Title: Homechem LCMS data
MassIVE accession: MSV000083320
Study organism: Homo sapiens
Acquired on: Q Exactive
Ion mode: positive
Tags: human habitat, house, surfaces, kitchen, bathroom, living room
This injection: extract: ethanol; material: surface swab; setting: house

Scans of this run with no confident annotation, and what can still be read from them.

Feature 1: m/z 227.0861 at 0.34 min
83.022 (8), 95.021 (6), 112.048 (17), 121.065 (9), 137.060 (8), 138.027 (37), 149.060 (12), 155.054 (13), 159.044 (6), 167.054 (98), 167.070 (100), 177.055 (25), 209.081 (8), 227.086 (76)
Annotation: Likely siloxane background ion. A better scan would help confirm this.

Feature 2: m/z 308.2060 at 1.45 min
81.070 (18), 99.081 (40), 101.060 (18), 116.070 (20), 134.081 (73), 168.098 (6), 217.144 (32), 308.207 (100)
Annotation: Best ion formula, uncertain: C14H30NO6+.
Peak formulas, by exact mass: 81.070 = C6H9+ | 99.081 = C6H11O+ | 101.060 = C5H9O2+ | 116.070 = C5H10NO2+ loss of C9H20O4 | 134.081 = C5H12NO3+ loss of C9H18O3 | 217.144 = C11H21O4+ loss of C3H9NO2 | 308.207 = C14H30NO6+ (precursor)

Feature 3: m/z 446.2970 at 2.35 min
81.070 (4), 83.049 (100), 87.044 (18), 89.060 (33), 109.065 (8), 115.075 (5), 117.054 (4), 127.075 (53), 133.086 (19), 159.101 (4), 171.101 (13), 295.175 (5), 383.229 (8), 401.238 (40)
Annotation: Losses from the precursor: C2H7N to 401.238. Fragments with one fitting formula: 89.060 C4H9O2+, 87.044 C4H7O2+, 83.049 C5H7O+. No formula scored well. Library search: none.

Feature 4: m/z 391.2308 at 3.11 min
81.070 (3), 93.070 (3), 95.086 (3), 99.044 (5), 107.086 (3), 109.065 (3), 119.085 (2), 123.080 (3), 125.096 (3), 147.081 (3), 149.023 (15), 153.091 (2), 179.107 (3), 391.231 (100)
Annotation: Fragments with one fitting formula: 125.096 C8H13O+, 123.080 C8H11O+, 119.085 C9H11+, 109.065 C7H9O+, 107.086 C8H11+, 99.044 C5H7O2+, 95.086 C7H11+, 93.070 C7H9+, 81.070 C6H9+. Formula candidates: C23H35O3S+, score 0.12. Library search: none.

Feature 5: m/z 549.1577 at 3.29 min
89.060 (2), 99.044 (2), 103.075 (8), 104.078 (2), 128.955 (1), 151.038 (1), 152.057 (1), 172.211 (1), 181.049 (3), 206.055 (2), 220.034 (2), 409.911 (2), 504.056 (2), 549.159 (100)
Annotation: Best ion formula, uncertain: C24H30NaO13+.
Candidates for C24H30O13 [M+Na]+, with the chance of each: COc1cc(C(=O)OCC2OC(Oc3cc(OC)c(OC)c(OC)c3)C(O)C(O)C2O)cc(OC)c1O 0.13 | none of these 0.87
Peak formulas, by exact mass: 89.060 = C4H9O2+ | 99.044 = C5H7O2+ | 103.075 = C5H11O2+ | 151.038 = C8H7O3+ | 181.049 = C9H9O4+ | 206.055 = C9H11NaO4+• | 220.034 = C9H9NaO5+• | 549.159 = C24H30NaO13+ (precursor)

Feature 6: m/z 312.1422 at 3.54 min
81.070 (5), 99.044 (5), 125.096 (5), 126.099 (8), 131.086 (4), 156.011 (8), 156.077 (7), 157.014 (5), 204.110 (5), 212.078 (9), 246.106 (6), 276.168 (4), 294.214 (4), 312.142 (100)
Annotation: The ion is C13H23NNaO6+. This ion alone may not settle the call.
Peak formulas, by exact mass: 81.070 = C6H9+ | 99.044 = C5H7O2+ | 125.096 = C8H13O+ loss of C5H10NNaO5 | 131.086 = C10H11+ loss of C3H12NNaO6 | 157.014 = C6H5O5+ loss of C7H18NNaO | 312.142 = C13H23NNaO6+ (precursor)

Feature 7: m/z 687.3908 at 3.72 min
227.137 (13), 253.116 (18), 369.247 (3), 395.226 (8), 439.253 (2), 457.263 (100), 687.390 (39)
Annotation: Best ion formula, uncertain: C31H55N6O11+. This ion alone may not settle the call.
Peak formulas, by exact mass: 227.137 = C9H17N5O2+• | 687.390 = C31H55N6O11+ (precursor)

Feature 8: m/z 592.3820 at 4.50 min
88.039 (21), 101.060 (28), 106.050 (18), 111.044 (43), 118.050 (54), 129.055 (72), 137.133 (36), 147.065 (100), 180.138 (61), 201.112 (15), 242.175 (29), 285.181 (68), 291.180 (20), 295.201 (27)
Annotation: Fragments with one fitting formula: 137.133 C10H17+, 129.055 C6H9O3+, 118.050 C4H8NO3+, 111.044 C6H7O2+, 106.050 C3H8NO3+, 101.060 C5H9O2+, 88.039 C3H6NO2+. No formula scored well. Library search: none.
